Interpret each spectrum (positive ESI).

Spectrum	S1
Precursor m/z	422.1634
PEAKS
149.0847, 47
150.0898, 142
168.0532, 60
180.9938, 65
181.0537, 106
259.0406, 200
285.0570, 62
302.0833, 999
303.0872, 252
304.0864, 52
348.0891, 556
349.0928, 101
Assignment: Formula: undetermined. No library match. Retention time: 3.1 min.

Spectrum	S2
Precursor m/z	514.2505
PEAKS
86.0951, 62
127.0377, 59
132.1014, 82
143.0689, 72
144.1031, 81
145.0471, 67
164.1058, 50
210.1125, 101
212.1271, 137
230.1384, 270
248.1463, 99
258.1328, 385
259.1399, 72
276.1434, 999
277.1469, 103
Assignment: Small ions: 132.1014 C6H14NO2+, 86.0951 C5H12N+. Formula: undetermined. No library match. Retention time: 0.6 min.

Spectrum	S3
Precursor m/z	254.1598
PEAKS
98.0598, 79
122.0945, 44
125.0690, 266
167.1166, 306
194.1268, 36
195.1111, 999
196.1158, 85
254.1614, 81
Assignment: Tentatively Verpacamide A, NC(N)=NCCCC1NC(=O)C2CCCN2C1=O or a related isomer (C11H19N5O2, [M+H]+). Retention time: 0.4 min.
Ranked candidates for C11H19N5O2 [M+H]+: Verpacamide A, NC(N)=NCCCC1NC(=O)C2CCCN2C1=O 68% | none of these 32%
Assigned peaks: 98.0598: C5H8NO+ (C6H12N4O lost) | 122.0945: C8H12N+ (C3H8N4O2 lost) | 125.0690: C6H9N2O+ (C5H11N3O lost) | 167.1166: C9H15N2O+ (C2H5N3O lost) | 195.1111: C10H15N2O2+ (CH5N3 lost) | 254.1614: C11H20N5O2+ precursor

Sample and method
Organism: Homo sapiens
MS platform: impact
Study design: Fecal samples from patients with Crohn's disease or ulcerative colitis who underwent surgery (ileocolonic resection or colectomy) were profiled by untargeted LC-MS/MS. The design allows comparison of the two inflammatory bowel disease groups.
Material: feces
Clinical group: Crohn's disease
Treatment: surgery (ileocolonic resection or colectomy)
Data set: SEED Grants - IBD Fecal
